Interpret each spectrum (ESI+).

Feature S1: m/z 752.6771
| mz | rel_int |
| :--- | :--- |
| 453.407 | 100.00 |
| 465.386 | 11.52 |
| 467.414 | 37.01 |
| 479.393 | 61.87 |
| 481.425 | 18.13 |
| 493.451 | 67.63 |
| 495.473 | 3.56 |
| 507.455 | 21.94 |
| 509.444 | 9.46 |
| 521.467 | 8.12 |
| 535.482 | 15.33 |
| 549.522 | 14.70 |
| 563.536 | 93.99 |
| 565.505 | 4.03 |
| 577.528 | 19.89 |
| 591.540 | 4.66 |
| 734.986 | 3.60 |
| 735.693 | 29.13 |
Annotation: Ion formula C46H90NO6+; adduct and structure open. This scan alone may not settle the call. Observed at 1581 s.

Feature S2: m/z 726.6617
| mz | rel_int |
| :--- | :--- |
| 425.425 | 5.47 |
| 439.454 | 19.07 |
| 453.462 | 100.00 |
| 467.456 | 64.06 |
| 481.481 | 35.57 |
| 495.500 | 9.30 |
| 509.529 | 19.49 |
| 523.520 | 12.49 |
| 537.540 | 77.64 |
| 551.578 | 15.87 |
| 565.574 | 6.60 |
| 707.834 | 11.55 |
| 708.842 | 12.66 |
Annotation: Ion formula C44H88NO6+; adduct and structure open. This scan alone may not settle the call. Observed at 1581 s.

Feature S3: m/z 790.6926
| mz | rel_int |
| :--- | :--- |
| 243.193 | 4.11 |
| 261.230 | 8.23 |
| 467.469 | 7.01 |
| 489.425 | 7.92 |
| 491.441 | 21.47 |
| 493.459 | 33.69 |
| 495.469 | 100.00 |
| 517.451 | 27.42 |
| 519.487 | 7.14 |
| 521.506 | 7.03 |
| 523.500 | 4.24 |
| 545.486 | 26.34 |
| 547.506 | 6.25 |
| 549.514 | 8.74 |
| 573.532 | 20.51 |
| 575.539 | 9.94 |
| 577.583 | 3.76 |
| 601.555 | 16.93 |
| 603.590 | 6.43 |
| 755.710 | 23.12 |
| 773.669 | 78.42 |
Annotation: Ion formula probably C49H92NO6+. Observed at 1584 s.

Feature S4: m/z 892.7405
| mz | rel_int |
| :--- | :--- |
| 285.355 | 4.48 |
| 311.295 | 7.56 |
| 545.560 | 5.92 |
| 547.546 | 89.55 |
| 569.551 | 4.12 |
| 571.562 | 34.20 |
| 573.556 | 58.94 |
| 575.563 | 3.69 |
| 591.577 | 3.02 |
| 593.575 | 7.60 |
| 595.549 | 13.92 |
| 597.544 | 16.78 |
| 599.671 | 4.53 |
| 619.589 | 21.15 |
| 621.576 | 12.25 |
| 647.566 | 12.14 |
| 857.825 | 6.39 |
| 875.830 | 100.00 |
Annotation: Ion formula C57H98NO6+; adduct and structure open. This scan alone may not settle the call. Observed at 1584 s.

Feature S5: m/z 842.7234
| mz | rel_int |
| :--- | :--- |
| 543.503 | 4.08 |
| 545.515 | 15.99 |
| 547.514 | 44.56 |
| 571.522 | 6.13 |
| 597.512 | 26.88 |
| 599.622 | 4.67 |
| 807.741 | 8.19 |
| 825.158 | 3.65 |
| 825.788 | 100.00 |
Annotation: Ion formula probably C53H96NO6+. Much of the strong signal is not assigned to this ion. Observed at 1586 s.

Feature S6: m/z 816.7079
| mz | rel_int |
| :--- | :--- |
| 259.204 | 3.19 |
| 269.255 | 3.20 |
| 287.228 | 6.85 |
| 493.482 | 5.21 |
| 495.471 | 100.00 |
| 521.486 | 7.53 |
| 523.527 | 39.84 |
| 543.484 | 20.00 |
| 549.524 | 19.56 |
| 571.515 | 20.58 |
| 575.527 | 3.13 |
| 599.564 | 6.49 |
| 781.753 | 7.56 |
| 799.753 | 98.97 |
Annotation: Ion formula probably C51H94NO6+. Much of the strong signal is not assigned to this ion. Observed at 1593 s.

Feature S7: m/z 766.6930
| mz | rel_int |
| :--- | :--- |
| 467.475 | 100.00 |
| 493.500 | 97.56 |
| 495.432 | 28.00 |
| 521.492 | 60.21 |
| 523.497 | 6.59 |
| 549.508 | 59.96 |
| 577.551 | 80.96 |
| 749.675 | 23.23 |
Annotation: Ion formula C47H92NO6+; adduct and structure open. This scan alone may not settle the call. Observed at 1595 s.

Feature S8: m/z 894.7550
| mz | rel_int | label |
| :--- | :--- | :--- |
| 547.471 | 4.42 | C35H63O4+ |
| 573.496 | 32.76 |  |
| 595.528 | 11.13 | C37H71O5+ |
| 597.526 | 22.28 | C40H69O3+ |
| 599.551 | 20.70 |  |
| 601.546 | 17.60 | C39H71NO3+• |
| 623.546 | 7.90 |  |
| 649.537 | 4.33 |  |
| 859.784 | 6.38 |  |
| 877.766 | 100.00 |  |
Annotation: Ion formula probably C57H100NO6+. Confidence 0.82. Observed at 1598 s.

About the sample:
Organism or sample type: Homo sapiens
Mass spectrometer: LTQ Velos ETD
Sample: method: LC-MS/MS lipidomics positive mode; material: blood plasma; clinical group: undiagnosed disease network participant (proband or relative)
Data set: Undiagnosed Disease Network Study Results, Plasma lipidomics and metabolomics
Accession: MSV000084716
